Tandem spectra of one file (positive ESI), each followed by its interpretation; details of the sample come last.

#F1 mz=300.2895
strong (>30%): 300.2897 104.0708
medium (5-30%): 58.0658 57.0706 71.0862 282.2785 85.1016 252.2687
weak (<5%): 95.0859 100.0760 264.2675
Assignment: Fragments with one fitting formula: 104.0708 C4H10NO2+, 100.0760 C5H10NO+, 95.0859 C7H11+, 85.1016 C6H13+. tR 320 s.

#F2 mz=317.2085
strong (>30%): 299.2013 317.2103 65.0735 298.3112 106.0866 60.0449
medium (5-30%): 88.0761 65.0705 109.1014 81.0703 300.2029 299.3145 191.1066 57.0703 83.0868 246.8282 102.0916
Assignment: Fragments with one fitting formula: 109.1014 C8H13+, 106.0866 C4H12NO2+, 102.0916 C5H12NO+, 88.0761 C4H10NO+, 81.0703 C6H9+, 60.0449 C2H6NO+, 57.0703 C4H9+. tR 325 s.

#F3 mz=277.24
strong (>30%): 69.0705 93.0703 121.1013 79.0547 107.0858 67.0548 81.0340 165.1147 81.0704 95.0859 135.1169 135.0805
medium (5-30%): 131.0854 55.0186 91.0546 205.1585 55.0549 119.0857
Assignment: Fragments with one fitting formula: 69.0705 C5H9+, 67.0548 C5H7+. tR 334 s.

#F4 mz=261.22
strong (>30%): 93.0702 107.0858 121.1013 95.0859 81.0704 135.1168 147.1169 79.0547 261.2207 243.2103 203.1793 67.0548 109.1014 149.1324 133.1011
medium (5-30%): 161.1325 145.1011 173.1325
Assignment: Fragments with one fitting formula: 173.1325 C13H17+, 161.1325 C12H17+, 149.1324 C11H17+, 147.1169 C11H15+, 145.1011 C11H13+, 109.1014 C8H13+, 107.0858 C8H11+, 95.0859 C7H11+, 93.0702 C7H9+, 81.0704 C6H9+, 79.0547 C6H7+, 67.0548 C5H7+. tR 320 s.

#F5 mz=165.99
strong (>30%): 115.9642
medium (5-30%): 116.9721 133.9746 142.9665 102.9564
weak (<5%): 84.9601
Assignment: Reads as inorganic or metal-containing ion. tR 333 s.

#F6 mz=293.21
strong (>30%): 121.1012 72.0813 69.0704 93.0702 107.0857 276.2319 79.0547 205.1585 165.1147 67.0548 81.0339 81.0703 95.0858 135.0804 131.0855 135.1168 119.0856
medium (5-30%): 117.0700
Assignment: Fragments with one fitting formula: 135.0804 C9H11O+, 131.0855 C10H11+, 119.0856 C9H11+, 117.0700 C9H9+, 107.0857 C8H11+, 95.0858 C7H11+, 93.0702 C7H9+, 81.0703 C6H9+, 81.0339 C5H5O+, 79.0547 C6H7+, 72.0813 C4H10N+, 69.0704 C5H9+, 67.0548 C5H7+. tR 334 s.

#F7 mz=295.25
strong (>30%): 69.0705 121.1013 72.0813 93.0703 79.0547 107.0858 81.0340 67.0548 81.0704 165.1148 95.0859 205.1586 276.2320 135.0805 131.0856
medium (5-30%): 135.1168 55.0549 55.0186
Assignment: Fragments with one fitting formula: 95.0859 C7H11+, 93.0703 C7H9+, 81.0704 C6H9+, 81.0340 C5H5O+, 79.0547 C6H7+, 72.0813 C4H10N+, 69.0705 C5H9+, 67.0548 C5H7+. tR 334 s.

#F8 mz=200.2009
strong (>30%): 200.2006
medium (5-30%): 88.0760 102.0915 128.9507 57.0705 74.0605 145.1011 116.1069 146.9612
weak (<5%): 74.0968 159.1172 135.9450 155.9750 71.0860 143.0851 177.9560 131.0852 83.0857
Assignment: Fragments with one fitting formula: 116.1069 C6H14NO+, 102.0915 C5H12NO+, 88.0760 C4H10NO+, 83.0857 C6H11+, 74.0968 C4H12N+, 74.0605 C3H8NO+, 71.0860 C5H11+, 57.0705 C4H9+. tR 327 s.

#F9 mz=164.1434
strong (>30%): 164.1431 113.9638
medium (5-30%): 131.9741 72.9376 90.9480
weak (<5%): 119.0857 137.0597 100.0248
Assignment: Reads as inorganic or metal-containing ion. tR 326 s.

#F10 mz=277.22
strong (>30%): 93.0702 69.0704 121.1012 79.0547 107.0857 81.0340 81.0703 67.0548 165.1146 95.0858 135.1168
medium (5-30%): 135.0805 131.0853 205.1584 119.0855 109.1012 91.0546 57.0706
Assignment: Fragments with one fitting formula: 69.0704 C5H9+, 67.0548 C5H7+. tR 335 s.

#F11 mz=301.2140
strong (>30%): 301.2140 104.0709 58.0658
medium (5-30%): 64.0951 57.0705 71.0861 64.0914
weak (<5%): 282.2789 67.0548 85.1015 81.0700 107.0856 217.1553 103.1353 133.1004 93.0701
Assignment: Fragments with one fitting formula: 104.0709 C4H10NO2+, 85.1015 C6H13+, 81.0700 C6H9+, 71.0861 C5H11+, 67.0548 C5H7+. tR 323 s.

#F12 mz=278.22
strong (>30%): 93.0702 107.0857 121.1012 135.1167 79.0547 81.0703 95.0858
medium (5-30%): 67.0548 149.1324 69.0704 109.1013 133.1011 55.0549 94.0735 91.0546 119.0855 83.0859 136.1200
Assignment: Best ion formula, uncertain: C18H29O2+. What was isolated is the M+1 isotope of that ion. tR 324 s.

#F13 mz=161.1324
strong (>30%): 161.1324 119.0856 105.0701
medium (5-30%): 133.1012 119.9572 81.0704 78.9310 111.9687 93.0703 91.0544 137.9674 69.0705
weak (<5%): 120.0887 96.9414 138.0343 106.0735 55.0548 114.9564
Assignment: Fragments with one fitting formula: 119.0856 C9H11+, 105.0701 C8H9+, 93.0703 C7H9+, 91.0544 C7H7+, 81.0704 C6H9+. tR 324 s.

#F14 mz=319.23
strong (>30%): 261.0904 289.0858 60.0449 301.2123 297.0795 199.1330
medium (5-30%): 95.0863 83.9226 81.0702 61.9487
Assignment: Fragments with one fitting formula: 81.0702 C6H9+, 60.0449 C2H6NO+. tR 320 s.

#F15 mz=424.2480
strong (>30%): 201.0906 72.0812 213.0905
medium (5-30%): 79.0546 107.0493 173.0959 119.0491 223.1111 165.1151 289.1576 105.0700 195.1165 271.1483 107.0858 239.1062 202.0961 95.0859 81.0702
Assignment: Fragments with one fitting formula: 107.0858 C8H11+, 107.0493 C7H7O+, 105.0700 C8H9+, 95.0859 C7H11+, 81.0702 C6H9+, 79.0546 C6H7+, 72.0812 C4H10N+. tR 329 s.

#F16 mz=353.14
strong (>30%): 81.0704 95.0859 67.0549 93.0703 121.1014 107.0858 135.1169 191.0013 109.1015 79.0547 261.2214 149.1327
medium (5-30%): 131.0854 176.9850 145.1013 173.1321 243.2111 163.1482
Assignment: Fragments with one fitting formula: 173.1321 C13H17+, 163.1482 C12H19+, 149.1327 C11H17+, 145.1013 C11H13+, 131.0854 C10H11+, 109.1015 C8H13+, 107.0858 C8H11+, 95.0859 C7H11+, 93.0703 C7H9+, 81.0704 C6H9+, 79.0547 C6H7+. tR 323 s.

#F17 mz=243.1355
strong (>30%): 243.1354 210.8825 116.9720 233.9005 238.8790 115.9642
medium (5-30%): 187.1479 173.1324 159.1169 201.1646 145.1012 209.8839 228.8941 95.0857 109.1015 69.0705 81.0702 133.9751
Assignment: Fragments with one fitting formula: 173.1324 C13H17+, 159.1169 C12H15+, 145.1012 C11H13+, 109.1015 C8H13+, 95.0857 C7H11+, 81.0702 C6H9+, 69.0705 C5H9+. tR 327 s.

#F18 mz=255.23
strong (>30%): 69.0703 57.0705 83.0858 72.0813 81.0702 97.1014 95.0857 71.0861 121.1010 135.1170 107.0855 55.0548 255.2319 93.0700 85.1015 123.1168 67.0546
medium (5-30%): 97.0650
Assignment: Fragments with one fitting formula: 123.1168 C9H15+, 55.0548 C4H7+. tR 329 s.

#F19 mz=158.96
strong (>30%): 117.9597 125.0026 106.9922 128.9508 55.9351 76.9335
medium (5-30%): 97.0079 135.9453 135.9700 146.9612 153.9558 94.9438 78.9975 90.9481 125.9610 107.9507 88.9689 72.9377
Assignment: Probably not a sample metabolite as such: calcium adduct ion, CaC4H2NO2Na+. tR 324 s.

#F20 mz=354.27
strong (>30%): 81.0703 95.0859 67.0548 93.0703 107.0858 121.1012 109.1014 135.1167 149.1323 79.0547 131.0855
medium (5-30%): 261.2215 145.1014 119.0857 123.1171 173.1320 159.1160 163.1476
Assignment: Fragments with one fitting formula: 149.1323 C11H17+, 145.1014 C11H13+, 131.0855 C10H11+, 123.1171 C9H15+, 119.0857 C9H11+, 109.1014 C8H13+, 107.0858 C8H11+, 95.0859 C7H11+, 93.0703 C7H9+, 81.0703 C6H9+, 79.0547 C6H7+, 67.0548 C5H7+. tR 320 s.

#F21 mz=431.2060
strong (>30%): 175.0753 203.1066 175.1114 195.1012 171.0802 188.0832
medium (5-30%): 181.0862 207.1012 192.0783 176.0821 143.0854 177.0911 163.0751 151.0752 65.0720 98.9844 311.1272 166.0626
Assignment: Fragments with one fitting formula: 143.0854 C11H11+. tR 321 s.

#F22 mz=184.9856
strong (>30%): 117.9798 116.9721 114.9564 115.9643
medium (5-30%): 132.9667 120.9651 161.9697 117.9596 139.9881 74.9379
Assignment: Reads as inorganic or metal-containing ion. tR 332 s.

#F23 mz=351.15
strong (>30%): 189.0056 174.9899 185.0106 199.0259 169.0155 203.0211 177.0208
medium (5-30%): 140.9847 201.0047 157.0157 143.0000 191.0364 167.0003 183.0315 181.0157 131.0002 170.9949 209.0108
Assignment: Probably not a sample metabolite as such: nickel adduct ion, NiC15H33O3S+. tR 322 s.

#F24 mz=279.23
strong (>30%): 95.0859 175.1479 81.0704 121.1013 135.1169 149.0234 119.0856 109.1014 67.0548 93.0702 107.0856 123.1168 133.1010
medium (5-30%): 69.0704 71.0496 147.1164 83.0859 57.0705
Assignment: Fragments with one fitting formula: 123.1168 C9H15+, 119.0856 C9H11+, 107.0856 C8H11+, 83.0859 C6H11+, 71.0496 C4H7O+, 69.0704 C5H9+, 67.0548 C5H7+, 57.0705 C4H9+. tR 332 s.

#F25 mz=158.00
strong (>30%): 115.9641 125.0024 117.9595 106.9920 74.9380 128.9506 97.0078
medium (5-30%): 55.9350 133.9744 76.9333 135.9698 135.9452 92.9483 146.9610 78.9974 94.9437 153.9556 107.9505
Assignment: Reads as inorganic or metal-containing ion. This scan alone may not settle the call. tR 329 s.

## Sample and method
Species: Euphorbiaceae
Instrument: Q-Exactive Plus
Preparation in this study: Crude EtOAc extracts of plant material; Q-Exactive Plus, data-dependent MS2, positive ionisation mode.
Setting: New Caledonia
Extract: ethyl acetate
Method: Q-Exactive Plus, ddMS2, positive mode
Material: plant crude extract
Project: New Caledonian Euphorbiaceae part1
Accession: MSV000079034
